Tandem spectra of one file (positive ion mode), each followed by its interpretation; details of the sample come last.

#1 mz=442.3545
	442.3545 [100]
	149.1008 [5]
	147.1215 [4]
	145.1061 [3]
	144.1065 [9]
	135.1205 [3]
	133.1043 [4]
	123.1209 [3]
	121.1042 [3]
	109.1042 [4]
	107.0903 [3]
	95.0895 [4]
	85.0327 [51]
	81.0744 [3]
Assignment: Best ion formula, uncertain: C25H48NO5+. Retention time: 343 s.

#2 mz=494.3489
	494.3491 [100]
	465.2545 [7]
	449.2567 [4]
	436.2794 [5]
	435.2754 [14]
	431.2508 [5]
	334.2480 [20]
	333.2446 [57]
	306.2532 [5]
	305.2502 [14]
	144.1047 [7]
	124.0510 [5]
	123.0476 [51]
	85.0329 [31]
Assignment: Best ion formula, uncertain: C28H48NO6+. This scan alone may not settle the call. Retention time: 344 s.

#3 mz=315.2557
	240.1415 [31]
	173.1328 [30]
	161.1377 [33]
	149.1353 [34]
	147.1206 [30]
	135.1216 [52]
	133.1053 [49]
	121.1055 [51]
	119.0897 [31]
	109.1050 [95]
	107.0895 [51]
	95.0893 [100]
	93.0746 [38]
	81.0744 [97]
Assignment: Ion C18H35O4+, likely [M+H]+ of C18H34O4; structure open. Much of the strong signal is not assigned to this ion. Retention time: 345 s.

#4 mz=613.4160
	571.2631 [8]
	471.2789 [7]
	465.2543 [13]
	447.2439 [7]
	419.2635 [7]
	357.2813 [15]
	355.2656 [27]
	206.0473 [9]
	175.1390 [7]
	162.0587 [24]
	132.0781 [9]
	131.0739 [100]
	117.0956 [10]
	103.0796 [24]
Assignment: Best ion formula, uncertain: C30H61O12+. This scan alone may not settle the call. Much of the strong signal is not assigned to this ion. Retention time: 347 s.

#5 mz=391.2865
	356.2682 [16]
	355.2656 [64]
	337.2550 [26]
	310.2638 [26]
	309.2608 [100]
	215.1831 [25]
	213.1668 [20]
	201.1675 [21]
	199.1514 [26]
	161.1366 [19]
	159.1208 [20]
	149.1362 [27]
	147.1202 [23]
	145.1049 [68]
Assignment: The ion is C24H39O4+. This scan alone may not settle the call. Much of the strong signal is not assigned to this ion. Retention time: 348 s.

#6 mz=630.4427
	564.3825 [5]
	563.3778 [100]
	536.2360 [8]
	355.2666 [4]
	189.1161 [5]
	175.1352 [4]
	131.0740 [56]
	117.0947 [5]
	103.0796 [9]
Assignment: The ion is C30H64NO12+. This scan alone may not settle the call. Retention time: 348 s.

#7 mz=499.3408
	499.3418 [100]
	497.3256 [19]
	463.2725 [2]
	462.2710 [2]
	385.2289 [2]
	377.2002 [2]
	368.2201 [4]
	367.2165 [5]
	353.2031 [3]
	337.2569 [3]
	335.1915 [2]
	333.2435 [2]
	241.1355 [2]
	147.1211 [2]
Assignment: Best ion formula, uncertain: C29H48NaO5+. This scan alone may not settle the call. Retention time: 353 s.

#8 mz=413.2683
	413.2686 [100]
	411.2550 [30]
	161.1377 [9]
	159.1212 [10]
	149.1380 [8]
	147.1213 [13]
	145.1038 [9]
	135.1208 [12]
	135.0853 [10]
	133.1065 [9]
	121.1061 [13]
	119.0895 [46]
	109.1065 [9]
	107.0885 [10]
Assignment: Ion C24H38NaO4+, likely [M+Na]+ of C24H38O4; structure open. Much of the strong signal is not assigned to this ion. Retention time: 356 s.

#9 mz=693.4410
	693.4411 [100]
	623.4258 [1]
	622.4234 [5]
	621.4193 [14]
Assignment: Ion C33H66NaO13+, likely [M+Na]+ of C33H66O13; structure open. This ion alone may not settle the call. Retention time: 361 s.
Assigned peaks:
m/z 621.4193 C30H62NaO11+
m/z 693.4411 C33H66NaO13+ (precursor)

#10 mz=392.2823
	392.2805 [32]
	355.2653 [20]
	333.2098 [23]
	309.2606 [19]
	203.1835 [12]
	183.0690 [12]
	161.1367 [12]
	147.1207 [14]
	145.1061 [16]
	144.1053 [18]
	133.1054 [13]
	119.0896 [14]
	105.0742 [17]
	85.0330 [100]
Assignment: Best ion formula, uncertain: C23H38NO4+. Much of the strong signal is not assigned to this ion. Retention time: 361 s.

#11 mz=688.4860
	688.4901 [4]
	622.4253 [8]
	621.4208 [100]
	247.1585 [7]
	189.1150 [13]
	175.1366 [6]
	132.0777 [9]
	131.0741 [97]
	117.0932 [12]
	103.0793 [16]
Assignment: Best ion formula, uncertain: C33H70NO13+. This scan alone may not settle the call. Retention time: 363 s.
Assigned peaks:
m/z 189.1150 C12H15NO+•
m/z 621.4208 C32H61O11+
m/z 688.4901 C33H70NO13+ (precursor)

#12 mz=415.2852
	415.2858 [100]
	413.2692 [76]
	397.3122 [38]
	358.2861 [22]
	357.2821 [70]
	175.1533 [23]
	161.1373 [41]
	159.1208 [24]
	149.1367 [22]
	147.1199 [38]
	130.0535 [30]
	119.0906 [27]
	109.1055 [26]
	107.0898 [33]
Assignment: The ion is C24H40NaO4+. This scan alone may not settle the call. Much of the strong signal is not assigned to this ion. Retention time: 374 s.

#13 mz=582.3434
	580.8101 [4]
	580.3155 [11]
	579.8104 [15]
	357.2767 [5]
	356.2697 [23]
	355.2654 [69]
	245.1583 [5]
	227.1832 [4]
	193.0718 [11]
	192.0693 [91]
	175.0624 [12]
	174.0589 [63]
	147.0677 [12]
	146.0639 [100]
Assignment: The ion is C34H48NO7+. This scan alone may not settle the call. Much of the strong signal is not assigned to this ion. Retention time: 376 s.

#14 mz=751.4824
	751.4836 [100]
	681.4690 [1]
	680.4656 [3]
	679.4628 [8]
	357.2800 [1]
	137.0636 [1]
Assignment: Best ion formula, uncertain: C36H72NaO14+. This ion alone may not settle the call. Retention time: 377 s.

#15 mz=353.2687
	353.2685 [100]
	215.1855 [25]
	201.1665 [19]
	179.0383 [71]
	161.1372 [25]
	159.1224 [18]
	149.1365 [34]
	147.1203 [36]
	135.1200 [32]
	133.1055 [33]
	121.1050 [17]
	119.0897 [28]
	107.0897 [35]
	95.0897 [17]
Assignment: Best ion formula, uncertain: C21H37O4+. This scan alone may not settle the call. Much of the strong signal is not assigned to this ion. Retention time: 382 s.

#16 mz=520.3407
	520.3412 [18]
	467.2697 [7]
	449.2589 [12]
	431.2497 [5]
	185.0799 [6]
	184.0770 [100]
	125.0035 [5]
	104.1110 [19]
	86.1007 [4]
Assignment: Ion C26H51NO7P+, likely [M+H]+ of C26H50NO7P; structure open. Class: Glycerophospholipids. Retention time: 383 s.
Assigned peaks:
m/z 184.0770 C12H10NO+
m/z 520.3412 C26H51NO7P+ (precursor)

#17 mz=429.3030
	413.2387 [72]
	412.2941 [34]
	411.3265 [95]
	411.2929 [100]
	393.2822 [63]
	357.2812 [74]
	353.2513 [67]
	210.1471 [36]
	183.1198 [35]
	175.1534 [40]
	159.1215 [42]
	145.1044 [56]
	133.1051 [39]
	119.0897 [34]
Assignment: Best ion formula, uncertain: C27H41O4+. This scan alone may not settle the call. Much of the strong signal is not assigned to this ion. Retention time: 388 s.

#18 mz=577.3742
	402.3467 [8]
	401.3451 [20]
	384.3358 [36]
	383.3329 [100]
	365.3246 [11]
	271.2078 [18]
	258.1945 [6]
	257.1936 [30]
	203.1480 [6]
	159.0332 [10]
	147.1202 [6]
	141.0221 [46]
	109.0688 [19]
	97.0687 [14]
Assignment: Ion C33H53O8+, likely [M+H]+ of C33H52O8; structure open. Class: Steroids and steroid derivatives. Retention time: 390 s.
Assigned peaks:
m/z 257.1936 C18H25O+
m/z 271.2078 C19H27O+
m/z 365.3246 C27H41+
m/z 383.3329 C27H43O+
m/z 401.3451 C27H45O2+

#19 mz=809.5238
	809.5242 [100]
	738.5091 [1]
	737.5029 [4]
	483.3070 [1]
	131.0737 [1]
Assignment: Best ion formula, uncertain: C39H78NaO15+. This ion alone may not settle the call. Retention time: 395 s.
Assigned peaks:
m/z 737.5029 C36H74NaO13+
m/z 809.5242 C39H78NaO15+ (precursor)

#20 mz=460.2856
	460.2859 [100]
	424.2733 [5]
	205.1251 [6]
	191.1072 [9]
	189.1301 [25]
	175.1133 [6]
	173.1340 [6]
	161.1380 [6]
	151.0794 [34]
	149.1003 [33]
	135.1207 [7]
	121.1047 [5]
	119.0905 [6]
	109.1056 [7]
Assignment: No confident formula. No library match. Retention time: 397 s.

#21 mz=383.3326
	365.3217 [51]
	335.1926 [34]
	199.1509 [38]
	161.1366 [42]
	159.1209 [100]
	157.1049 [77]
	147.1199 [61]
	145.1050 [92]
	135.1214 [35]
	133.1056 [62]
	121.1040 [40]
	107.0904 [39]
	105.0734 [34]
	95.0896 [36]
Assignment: The ion is C27H43O+. Much of the strong signal is not assigned to this ion. Retention time: 400 s.

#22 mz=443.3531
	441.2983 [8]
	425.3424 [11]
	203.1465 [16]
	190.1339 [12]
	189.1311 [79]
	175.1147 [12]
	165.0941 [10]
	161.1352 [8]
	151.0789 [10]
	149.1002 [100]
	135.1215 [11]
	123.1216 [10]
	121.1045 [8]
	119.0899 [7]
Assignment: Best ion formula, uncertain: C29H47O3+. This scan alone may not settle the call. Much of the strong signal is not assigned to this ion. Retention time: 401 s.

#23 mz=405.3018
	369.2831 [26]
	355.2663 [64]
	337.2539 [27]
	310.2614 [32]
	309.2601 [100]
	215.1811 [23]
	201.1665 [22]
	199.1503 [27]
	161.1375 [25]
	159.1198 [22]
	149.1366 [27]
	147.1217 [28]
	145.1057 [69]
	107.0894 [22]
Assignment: The ion is C25H41O4+. This scan alone may not settle the call. Much of the strong signal is not assigned to this ion. Retention time: 402 s.

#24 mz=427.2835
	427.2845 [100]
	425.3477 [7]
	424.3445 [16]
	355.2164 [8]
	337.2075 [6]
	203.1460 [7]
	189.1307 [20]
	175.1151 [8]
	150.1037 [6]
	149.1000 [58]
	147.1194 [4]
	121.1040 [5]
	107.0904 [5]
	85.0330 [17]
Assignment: Best ion formula, uncertain: C25H40NaO4+. This ion alone may not settle the call. Much of the strong signal is not assigned to this ion. Retention time: 403 s.

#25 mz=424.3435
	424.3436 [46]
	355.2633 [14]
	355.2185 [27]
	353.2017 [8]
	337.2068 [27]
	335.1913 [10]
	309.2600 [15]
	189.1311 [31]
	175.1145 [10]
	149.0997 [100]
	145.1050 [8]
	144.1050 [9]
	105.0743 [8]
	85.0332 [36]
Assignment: Best ion formula, uncertain: C25H46NO4+. This scan alone may not settle the call. Much of the strong signal is not assigned to this ion. Retention time: 404 s.

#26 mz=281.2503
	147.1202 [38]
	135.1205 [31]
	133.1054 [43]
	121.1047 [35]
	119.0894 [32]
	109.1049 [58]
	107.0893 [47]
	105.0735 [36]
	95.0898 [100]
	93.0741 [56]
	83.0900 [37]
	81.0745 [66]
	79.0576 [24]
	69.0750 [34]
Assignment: The ion is C18H33O2+. Much of the strong signal is not assigned to this ion. Retention time: 405 s.

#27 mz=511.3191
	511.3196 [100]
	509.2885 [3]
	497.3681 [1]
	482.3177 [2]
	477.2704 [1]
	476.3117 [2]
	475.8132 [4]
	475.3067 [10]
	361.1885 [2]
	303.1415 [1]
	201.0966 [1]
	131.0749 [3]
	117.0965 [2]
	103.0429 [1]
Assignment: Best ion formula, uncertain: C26H49NaO6P+. This ion alone may not settle the call. Retention time: 410 s.

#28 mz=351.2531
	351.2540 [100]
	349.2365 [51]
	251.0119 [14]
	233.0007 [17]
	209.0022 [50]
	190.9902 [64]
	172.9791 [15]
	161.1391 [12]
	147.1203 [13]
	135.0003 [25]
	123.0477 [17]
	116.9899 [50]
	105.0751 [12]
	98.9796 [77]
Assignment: Best ion formula, uncertain: C21H35O4+. This spectrum alone may not be enough to confirm it. Much of the strong signal is not assigned to this ion. Retention time: 411 s.

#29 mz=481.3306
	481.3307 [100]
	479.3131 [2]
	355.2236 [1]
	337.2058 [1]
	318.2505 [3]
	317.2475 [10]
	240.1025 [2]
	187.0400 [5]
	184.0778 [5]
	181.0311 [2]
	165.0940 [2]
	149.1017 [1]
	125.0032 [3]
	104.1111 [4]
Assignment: No confident formula. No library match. Retention time: 415 s.

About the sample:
Organism: Mus musculus
Mass spectrometer: impact
Preparation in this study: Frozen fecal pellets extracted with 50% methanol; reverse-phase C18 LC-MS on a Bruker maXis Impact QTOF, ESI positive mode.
Latitude and longitude as deposited: 32.84 N, 117.26 W
Time: day 21 post-infection
Health: Chagas disease (infected)
Material: feces
Infection phase: post
Treatment: Trypanosoma cruzi infection (CL+Luc)
Extract: 50% methanol
Method: LC-MS C18 positive ESI, maXis Impact
Accession: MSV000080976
